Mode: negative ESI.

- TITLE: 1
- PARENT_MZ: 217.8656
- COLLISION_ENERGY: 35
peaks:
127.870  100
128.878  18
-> Reads as inorganic or metal-containing ion. RT = 313 s

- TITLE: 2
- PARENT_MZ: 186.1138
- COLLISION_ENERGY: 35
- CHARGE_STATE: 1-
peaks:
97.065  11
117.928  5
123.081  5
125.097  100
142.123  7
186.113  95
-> Tentatively 9-amino-9-oxononanoic acid, NC(=O)CCCCCCCC(=O)O (C9H17NO3, [M-H]-). Likely class: Fatty Acyls. RT = 313 s.
Assigned peaks: m/z 97.065 C6H9O- (loss of C3H7NO2); m/z 123.081 C8H11O- (loss of CH5NO2); m/z 125.097 C8H13O- (loss of CH3NO2); m/z 142.123 C8H16NO- (loss of CO2); m/z 186.113 C9H16NO3- (precursor)
Chance of each structure for C9H17NO3 [M-H]-: 9-amino-9-oxononanoic acid, NC(=O)CCCCCCCC(=O)O, p=61%; 8-amino-2-methyl-8-oxooctanoic acid, CC(CCCCCC(N)=O)C(=O)O, p=4%; not listed, p=35%

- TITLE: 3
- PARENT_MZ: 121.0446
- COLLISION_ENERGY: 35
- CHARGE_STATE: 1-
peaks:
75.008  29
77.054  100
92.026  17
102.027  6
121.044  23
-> Precursor loses CO2 to 77.054. RT = 314 s

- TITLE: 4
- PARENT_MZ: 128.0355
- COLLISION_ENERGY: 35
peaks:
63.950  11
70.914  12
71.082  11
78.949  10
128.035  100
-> Tentative composition C5H6NO3-. RT = 317 s

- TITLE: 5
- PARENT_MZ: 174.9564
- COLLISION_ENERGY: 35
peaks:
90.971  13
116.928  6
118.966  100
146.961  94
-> Reads as calcium adduct ion (CaC3H3O6-). RT = 319 s

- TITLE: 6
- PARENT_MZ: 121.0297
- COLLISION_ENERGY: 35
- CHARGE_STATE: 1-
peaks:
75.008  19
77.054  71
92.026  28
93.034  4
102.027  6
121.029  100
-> Composition C7H5O2-; not identified further. The spectrum may be mixed. RT = 321 s

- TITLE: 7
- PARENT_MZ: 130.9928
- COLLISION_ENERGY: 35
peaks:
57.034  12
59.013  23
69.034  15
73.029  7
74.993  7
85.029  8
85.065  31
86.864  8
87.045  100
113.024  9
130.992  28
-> Not annotated. The spectrum may be mixed. RT = 322 s

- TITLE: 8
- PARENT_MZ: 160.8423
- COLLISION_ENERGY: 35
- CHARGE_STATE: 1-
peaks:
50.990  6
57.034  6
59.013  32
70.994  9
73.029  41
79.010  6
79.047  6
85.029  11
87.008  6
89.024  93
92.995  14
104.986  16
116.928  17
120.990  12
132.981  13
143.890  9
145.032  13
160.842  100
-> Unassigned. The spectrum may be mixed. RT = 328 s

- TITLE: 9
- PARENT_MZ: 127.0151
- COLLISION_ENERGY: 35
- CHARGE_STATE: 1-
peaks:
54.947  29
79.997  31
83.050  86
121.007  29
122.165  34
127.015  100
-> Tentative composition C4H3N2O3-. The spectrum may be mixed. RT = 333 s

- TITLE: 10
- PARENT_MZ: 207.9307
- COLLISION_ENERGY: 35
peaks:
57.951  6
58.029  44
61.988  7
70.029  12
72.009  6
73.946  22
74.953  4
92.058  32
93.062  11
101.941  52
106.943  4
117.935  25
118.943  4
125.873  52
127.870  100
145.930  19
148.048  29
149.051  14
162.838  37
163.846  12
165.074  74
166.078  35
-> Reads as inorganic or metal-containing ion. The spectrum may be mixed. RT = 335 s

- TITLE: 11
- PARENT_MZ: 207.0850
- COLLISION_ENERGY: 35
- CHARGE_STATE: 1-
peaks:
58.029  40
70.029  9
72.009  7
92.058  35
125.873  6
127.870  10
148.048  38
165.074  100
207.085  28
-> Precursor loses C2H2O to 165.074. RT = 335 s

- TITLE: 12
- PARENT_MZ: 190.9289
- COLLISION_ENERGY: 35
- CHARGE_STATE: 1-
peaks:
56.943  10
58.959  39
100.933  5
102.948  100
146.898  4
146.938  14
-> Reads as inorganic or metal-containing ion. RT = 335 s

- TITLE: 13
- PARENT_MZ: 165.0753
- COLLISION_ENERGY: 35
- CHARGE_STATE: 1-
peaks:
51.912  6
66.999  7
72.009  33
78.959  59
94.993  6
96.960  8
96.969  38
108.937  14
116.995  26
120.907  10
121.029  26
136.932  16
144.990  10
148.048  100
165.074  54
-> Precursor loses NH3 to 148.048. RT = 336 s

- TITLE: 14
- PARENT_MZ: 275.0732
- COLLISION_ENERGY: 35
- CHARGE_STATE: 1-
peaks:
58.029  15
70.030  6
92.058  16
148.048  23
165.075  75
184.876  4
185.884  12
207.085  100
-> No confident match or formula. RT = 336 s

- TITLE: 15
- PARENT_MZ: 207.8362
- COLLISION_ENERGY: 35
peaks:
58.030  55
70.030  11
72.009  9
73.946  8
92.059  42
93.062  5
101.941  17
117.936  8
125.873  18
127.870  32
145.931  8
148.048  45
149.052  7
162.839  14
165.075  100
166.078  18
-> Reads as inorganic or metal-containing ion. A better scan would help confirm this. The spectrum may be mixed. RT = 336 s

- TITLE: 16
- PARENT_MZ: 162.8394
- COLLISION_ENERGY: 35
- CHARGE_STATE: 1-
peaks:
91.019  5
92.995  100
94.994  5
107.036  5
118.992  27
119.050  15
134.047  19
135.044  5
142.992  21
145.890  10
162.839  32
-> Not annotated. The spectrum may be mixed. RT = 338 s

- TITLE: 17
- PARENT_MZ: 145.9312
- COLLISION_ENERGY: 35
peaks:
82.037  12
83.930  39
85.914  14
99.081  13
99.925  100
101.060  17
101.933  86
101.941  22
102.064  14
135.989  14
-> Reads as inorganic or metal-containing ion. RT = 339 s

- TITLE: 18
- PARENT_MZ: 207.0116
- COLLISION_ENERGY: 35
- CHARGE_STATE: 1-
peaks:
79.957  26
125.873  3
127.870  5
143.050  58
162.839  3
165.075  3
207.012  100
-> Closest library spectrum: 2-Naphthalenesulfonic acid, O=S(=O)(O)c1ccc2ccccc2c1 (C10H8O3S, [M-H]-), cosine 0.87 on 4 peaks; too weak to name it. RT = 341 s

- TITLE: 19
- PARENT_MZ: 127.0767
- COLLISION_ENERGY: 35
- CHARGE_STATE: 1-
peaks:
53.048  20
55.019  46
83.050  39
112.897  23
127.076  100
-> C7H11O2-; most likely C7H12O2 as [M-H]-. No structure assigned. The spectrum may be mixed. RT = 343 s.
Assigned peaks: m/z 55.019 C3H3O- (loss of C4H8O); m/z 83.050 C5H7O- (loss of C2H4O); m/z 127.076 C7H11O2- (precursor)
Chance of each structure for C7H12O2 [M-H]-: Cyclohexanecarboxylic acid, O=C(O)C1CCCCC1, p=30%; 2-heptenoic acid, CCCCC=CC(=O)O, p=12%; 2-methylhex-4-enoic acid, CC=CCC(C)C(=O)O, p=8%; not listed, p=50%

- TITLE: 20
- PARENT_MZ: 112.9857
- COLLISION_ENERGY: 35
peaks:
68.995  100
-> Likely Trifluoroacetic acid, O=C(O)C(F)(F)F (C2HF3O2, [M-H]-). Likely class: Carboxylic acids and derivatives. A better scan would help confirm this. RT = 348 s.
Assigned peaks: m/z 68.995 CF3- (loss of CO2)
Chance of each structure for C2HF3O2 [M-H]-: Trifluoroacetic acid, O=C(O)C(F)(F)F, p=77%; not listed, p=23%

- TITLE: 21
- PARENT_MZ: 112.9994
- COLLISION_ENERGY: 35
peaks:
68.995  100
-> Tentative composition C3HN2O3-. A better scan would help confirm this. Much of the strong signal is not assigned to this ion. The spectrum may be mixed. RT = 349 s

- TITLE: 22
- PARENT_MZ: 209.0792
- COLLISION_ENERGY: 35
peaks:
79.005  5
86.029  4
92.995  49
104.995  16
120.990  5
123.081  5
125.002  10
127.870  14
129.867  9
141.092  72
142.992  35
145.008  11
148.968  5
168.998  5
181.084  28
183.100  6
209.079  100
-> Tentative composition C9H14NaO4-. This ion alone may not settle the call. RT = 354 s.
Assigned peaks: m/z 92.995 C3H2NaO2- (loss of C6H12O2); m/z 104.995 C4H2NaO2- (loss of C5H12O2); m/z 120.990 C4H2NaO3- (loss of C5H12O); m/z 123.081 C8H11O- (loss of CH3NaO3); m/z 141.092 C8H13O2- (loss of CHNaO2); m/z 181.084 C8H14NaO3- (loss of CO); m/z 209.079 C9H14NaO4- (precursor)

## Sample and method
Sample origin: Homo sapiens
Instrument: Thermo Orbitrap Fusion Lumos Tribrid
Material: pre-infusion CD19 CAR-T cells
Method: reversed-phase negative mode
Clinical group: leukemia
Sample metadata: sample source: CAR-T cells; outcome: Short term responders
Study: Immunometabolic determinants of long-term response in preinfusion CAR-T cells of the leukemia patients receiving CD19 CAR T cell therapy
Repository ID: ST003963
